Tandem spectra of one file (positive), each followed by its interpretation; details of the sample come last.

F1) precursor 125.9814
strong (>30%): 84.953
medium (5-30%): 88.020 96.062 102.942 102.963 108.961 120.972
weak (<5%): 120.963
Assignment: Reads as inorganic or metal-containing ion. This scan alone may not settle the call. (p = 0.50). Retention 740 s.

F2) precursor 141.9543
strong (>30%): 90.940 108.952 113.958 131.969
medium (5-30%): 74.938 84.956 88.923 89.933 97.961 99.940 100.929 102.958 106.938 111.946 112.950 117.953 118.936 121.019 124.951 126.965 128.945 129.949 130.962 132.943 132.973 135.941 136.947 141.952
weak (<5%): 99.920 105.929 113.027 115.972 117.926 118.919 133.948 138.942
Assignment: Reads as inorganic or metal-containing ion. (p = 0.80). Retention 610 s.

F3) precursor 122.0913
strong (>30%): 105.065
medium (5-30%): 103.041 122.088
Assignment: Best ion formula, uncertain: C3H12N3O2+. This scan alone may not settle the call. (p = 0.84). Retention 714 s.
Fragment ions: 105.065 C3H9N2O2+ (loss of NH3)

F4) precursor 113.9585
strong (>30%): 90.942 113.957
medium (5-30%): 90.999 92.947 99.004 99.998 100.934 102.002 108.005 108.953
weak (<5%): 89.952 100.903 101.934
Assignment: Reads as inorganic or metal-containing ion. This scan alone may not settle the call. (p = 0.71). Retention 736 s.

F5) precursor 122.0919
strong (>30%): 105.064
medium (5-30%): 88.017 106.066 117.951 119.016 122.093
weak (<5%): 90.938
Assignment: Best ion formula, uncertain: C3H12N3O2+. This scan alone may not settle the call. Retention 742 s.

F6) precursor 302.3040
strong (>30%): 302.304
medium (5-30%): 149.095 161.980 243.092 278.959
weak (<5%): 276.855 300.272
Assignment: Best ion formula, uncertain: C18H40NO2+. This scan alone may not settle the call. Retention 693 s.

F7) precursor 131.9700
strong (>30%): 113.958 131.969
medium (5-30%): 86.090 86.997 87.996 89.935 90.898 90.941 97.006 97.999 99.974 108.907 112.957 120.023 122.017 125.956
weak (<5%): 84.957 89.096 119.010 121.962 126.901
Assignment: Reads as inorganic or metal-containing ion. (p = 0.80). Retention 609 s.

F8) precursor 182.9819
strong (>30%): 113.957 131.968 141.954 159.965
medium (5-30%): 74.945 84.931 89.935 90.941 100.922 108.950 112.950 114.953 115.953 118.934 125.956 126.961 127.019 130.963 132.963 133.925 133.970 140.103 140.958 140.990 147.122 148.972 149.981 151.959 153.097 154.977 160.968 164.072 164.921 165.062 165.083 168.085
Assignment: Reads as inorganic or metal-containing ion. This scan alone may not settle the call. (p = 0.75). Retention 642 s.

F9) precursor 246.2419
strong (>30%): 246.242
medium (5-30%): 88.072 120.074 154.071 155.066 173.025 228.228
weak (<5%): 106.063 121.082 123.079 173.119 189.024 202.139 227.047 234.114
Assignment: Best ion formula, uncertain: C14H32NO2+. This scan alone may not settle the call. Retention 683 s.

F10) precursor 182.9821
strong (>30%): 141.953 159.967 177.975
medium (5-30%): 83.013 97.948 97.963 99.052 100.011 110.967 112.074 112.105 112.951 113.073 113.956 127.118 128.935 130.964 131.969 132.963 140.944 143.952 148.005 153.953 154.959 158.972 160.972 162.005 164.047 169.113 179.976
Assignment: Reads as inorganic or metal-containing ion. This scan alone may not settle the call. (p = 0.73). Retention 675 s.

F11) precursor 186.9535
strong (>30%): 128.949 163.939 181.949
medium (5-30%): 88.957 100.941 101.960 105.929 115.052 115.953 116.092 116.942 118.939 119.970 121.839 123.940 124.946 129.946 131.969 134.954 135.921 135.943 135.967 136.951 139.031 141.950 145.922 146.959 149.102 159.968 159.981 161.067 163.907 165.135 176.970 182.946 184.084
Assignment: Reads as inorganic or metal-containing ion. This scan alone may not settle the call. (p = 0.73). Retention 648 s.

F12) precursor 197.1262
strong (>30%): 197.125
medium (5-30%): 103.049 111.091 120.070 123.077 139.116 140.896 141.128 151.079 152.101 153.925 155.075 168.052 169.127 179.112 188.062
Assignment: Best ion formula, uncertain: C8H18N2NaO2+. This scan alone may not settle the call. Retention 715 s.

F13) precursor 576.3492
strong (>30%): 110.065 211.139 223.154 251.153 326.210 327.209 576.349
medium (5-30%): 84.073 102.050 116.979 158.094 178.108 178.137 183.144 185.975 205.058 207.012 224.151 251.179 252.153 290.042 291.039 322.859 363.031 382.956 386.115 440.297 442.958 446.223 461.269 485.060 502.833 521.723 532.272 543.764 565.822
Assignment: Best ion formula, uncertain: C28H46N7O6+. This scan alone may not settle the call. Retention 672 s.

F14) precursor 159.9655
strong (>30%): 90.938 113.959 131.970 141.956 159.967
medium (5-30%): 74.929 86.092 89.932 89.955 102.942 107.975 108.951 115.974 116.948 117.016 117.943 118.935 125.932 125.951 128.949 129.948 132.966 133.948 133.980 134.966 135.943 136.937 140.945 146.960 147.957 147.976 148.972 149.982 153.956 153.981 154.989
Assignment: Reads as inorganic or metal-containing ion. This scan alone may not settle the call. (p = 0.72). Retention 613 s.

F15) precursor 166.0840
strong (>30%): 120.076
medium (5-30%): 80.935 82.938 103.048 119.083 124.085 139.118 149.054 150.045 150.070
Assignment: Best ion formula, uncertain: C7H13NNaO2+. Retention 703 s.

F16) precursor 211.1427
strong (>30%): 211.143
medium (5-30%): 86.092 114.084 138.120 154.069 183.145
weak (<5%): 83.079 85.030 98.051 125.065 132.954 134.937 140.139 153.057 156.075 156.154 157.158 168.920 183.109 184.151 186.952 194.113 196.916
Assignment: The ion is C11H19N2O2+. This scan alone may not settle the call. Retention 655 s.

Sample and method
Species named by the depositors: Homo sapiens
MS platform: maXis
Extract: SPE, 100% methanol elution
Setting: aerobic
Strain: Pseudomonas sp. HPB0071
Method: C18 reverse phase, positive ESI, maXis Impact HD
Material: culture supernatant
Medium: tryptic soy broth
Dataset: HMP cultures full set
Repository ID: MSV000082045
